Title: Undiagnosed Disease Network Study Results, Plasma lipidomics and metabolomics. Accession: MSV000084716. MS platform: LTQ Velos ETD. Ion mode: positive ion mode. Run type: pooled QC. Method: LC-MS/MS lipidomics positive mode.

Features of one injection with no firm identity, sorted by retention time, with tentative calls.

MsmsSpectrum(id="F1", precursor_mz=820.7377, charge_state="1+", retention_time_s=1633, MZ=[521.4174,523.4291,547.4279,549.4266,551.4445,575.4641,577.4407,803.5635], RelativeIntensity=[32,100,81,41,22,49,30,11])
Best ion formula, uncertain: C51H98NO6+. This scan alone may not settle the call. Much of the strong signal is not assigned to this ion.

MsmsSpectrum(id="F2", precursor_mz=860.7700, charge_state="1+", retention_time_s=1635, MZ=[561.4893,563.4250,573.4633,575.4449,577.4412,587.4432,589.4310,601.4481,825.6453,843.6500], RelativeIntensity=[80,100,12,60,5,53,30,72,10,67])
Composition C54H102NO6+; not identified further. This scan alone may not settle the call. Much of the strong signal is not assigned to this ion.

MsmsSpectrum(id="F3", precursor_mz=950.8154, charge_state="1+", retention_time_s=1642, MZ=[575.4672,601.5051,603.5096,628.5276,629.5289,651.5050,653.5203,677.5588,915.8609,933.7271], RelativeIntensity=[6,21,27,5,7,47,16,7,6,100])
Best ion formula, uncertain: C61H108NO6+. Much of the strong signal is not assigned to this ion.

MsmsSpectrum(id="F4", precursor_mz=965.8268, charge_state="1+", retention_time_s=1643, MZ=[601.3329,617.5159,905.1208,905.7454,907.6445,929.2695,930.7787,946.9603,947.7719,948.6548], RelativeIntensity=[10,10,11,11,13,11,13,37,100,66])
Best ion formula, uncertain: C61H109N2O6+. This ion alone may not settle the call.

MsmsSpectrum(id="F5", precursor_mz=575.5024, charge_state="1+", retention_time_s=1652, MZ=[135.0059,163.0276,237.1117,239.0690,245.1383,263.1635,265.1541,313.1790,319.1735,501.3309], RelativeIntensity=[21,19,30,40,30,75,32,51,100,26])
Composition C37H67O4+; not identified further. This scan alone may not settle the call. Much of the strong signal is not assigned to this ion.

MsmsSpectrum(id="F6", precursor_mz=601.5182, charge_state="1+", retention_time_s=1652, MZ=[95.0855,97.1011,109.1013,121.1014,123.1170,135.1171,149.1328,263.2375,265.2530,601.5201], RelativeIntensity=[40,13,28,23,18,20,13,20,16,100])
Best ion formula, uncertain: C39H69O4+.

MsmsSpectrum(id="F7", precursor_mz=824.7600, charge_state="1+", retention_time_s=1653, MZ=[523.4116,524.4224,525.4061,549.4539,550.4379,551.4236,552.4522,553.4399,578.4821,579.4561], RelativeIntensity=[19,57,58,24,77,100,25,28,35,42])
Best ion formula, uncertain: C51H100NO6+. What was isolated is the M+2 isotope of that ion.

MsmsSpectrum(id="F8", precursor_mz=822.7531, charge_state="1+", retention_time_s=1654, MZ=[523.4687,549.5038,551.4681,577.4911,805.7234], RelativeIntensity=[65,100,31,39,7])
Best ion formula, uncertain: C51H100NO6+.

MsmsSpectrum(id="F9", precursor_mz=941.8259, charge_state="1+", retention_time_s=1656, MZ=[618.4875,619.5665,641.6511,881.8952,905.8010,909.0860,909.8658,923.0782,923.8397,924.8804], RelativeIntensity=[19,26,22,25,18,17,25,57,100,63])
Composition C59H109N2O6+; not identified further. This ion alone may not settle the call.

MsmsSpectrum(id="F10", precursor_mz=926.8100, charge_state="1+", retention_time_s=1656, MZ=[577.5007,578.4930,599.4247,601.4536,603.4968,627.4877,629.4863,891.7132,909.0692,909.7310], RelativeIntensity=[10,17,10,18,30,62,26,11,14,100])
Best ion formula, uncertain: C59H106NO6+. What was isolated is the M+2 isotope of that ion.

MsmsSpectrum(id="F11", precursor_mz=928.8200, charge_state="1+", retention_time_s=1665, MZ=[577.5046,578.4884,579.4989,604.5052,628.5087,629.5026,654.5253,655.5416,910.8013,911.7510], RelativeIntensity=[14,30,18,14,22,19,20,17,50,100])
Best ion formula, uncertain: C59H108NO6+. What was isolated is the M+2 isotope of that ion.

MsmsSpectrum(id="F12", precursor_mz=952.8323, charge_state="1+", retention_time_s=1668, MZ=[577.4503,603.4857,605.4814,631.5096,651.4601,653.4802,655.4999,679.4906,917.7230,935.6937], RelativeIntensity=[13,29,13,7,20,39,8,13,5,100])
Best ion formula, uncertain: C61H110NO6+. Much of the strong signal is not assigned to this ion.

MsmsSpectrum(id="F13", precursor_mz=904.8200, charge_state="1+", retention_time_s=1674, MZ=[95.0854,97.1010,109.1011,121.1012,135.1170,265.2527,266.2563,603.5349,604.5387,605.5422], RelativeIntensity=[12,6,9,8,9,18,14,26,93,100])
Best ion formula, uncertain: C57H108NO6+. What was isolated is the M+2 isotope of that ion.

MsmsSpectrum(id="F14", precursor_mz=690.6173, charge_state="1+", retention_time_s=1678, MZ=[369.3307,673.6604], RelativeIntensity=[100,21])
Best ion formula, uncertain: C47H80NO2+. This scan alone may not settle the call. Much of the strong signal is not assigned to this ion.

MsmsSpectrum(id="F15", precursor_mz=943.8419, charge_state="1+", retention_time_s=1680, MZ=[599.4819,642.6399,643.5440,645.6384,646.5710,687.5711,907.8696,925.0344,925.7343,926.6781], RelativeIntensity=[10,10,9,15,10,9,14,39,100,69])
Best ion formula, uncertain: C59H111N2O6+. This ion alone may not settle the call. Much of the strong signal is not assigned to this ion.

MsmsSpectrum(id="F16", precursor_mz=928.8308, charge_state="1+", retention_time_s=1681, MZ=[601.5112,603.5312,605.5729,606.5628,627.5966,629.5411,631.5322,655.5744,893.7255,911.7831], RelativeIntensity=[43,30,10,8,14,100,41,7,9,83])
Composition C59H110NO6+; not identified further.

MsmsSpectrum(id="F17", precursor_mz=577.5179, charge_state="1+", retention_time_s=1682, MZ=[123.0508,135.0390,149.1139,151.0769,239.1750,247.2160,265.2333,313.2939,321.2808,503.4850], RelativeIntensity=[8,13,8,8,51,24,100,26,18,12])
Composition C37H69O4+; not identified further. This scan alone may not settle the call. Much of the strong signal is not assigned to this ion.

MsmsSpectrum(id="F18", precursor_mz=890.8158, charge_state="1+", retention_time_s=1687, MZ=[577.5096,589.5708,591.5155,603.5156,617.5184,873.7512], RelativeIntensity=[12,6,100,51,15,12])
Composition C56H108NO6+; not identified further. Much of the strong signal is not assigned to this ion.

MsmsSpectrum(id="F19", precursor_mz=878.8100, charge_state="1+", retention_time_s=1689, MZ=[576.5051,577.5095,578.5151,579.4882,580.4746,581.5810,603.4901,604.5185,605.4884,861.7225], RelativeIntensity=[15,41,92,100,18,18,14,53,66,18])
Best ion formula, uncertain: C55H106NO6+. What was isolated is the M+2 isotope of that ion.

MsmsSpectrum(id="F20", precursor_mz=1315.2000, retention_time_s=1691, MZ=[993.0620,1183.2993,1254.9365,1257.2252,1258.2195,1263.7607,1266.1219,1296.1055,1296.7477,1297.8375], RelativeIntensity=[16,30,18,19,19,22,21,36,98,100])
Composition C90H156NO4+; not identified further. This ion alone may not settle the call. Much of the strong signal is not assigned to this ion.

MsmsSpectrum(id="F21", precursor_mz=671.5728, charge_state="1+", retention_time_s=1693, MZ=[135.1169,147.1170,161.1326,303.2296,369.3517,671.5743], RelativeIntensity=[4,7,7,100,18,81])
A weak lead: CE 18:2, C45H76O2, [M+Na]+.

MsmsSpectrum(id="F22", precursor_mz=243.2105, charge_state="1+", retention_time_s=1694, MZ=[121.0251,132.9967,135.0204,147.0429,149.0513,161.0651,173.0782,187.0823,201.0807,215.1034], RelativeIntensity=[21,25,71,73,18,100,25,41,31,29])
Composition C18H27+; not identified further. This scan alone may not settle the call. Much of the strong signal is not assigned to this ion.

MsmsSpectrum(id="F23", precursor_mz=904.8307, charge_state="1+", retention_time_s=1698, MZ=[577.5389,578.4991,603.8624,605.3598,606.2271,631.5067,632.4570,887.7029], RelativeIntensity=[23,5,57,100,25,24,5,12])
Best ion formula, uncertain: C57H110NO6+. Much of the strong signal is not assigned to this ion.

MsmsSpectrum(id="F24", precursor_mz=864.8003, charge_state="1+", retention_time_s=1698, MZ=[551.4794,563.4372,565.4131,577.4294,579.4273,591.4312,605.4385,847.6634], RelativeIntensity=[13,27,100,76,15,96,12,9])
Composition C54H106NO6+; not identified further. This scan alone may not settle the call. Much of the strong signal is not assigned to this ion.

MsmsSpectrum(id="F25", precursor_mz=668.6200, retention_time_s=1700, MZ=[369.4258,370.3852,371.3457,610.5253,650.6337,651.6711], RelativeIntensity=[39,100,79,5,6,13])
Best ion formula, uncertain: C41H82NO5+. This scan alone may not settle the call. Much of the strong signal is not assigned to this ion.

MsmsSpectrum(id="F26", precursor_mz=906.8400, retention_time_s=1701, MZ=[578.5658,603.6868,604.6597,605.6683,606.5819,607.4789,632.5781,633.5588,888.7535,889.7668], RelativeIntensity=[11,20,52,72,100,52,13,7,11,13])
Best ion formula, uncertain: C57H110NO6+. What was isolated is the M+2 isotope of that ion.

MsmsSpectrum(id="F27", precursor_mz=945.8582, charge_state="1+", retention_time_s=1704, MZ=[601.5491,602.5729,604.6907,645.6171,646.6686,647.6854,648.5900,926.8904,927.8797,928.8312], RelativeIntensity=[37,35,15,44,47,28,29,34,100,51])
Neutral losses: NH3 to 928.8312. Best ion formula, uncertain: C59H113N2O6+. This ion alone may not settle the call.

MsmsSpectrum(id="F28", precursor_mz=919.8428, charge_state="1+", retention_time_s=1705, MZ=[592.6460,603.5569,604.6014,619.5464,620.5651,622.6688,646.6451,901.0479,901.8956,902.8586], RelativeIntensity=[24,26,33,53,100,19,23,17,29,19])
Composition C57H111N2O6+; not identified further. This ion alone may not settle the call.

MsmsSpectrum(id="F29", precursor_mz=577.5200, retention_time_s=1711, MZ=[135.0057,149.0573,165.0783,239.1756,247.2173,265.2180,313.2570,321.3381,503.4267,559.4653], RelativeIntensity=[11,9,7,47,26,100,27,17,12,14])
Composition C37H69O4+; not identified further. This scan alone may not settle the call.

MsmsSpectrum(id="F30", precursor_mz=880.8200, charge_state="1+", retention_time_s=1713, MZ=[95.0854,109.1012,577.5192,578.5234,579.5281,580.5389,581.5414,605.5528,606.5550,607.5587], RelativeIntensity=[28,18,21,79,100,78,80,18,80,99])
Best ion formula, uncertain: C55H108NO6+. What was isolated is the M+2 isotope of that ion.

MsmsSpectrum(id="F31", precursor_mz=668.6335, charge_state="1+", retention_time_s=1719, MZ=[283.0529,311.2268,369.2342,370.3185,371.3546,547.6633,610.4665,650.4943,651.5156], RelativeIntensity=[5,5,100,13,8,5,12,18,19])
Best ion formula, uncertain: C45H82NO2+. This scan alone may not settle the call. Much of the strong signal is not assigned to this ion.

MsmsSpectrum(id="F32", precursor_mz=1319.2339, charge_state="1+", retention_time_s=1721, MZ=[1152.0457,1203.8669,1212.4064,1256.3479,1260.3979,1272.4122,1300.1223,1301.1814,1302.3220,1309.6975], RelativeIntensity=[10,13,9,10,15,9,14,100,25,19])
Best ion formula, uncertain: C90H160NO4+. This ion alone may not settle the call.

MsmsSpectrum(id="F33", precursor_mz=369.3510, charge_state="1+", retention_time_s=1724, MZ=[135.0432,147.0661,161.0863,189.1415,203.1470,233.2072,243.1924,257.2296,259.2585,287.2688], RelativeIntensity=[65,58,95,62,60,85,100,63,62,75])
Best ion formula, uncertain: C27H45+. This scan alone may not settle the call. Much of the strong signal is not assigned to this ion.

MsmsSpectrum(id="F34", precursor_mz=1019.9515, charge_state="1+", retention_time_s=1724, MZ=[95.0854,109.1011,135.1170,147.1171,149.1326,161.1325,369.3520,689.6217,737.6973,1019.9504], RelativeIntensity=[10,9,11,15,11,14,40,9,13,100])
Ion C72H123O2+, likely [M+H]+ of C72H122O2; structure open. This scan alone may not settle the call.
Ranked candidates for C72H122O2 [M+H]+: CC(C)CCCC(C)C1CCC2C3CC=C4CC(CCCCCCCCC=CCCCCCCCC(=O)OC5CCC6(C)C(=CCC7C6CCC6(C)C(C(C)CCCC(C)C)CCC76)C5)CCC4(C)C3CCC12C (0.25); none of these (0.75)
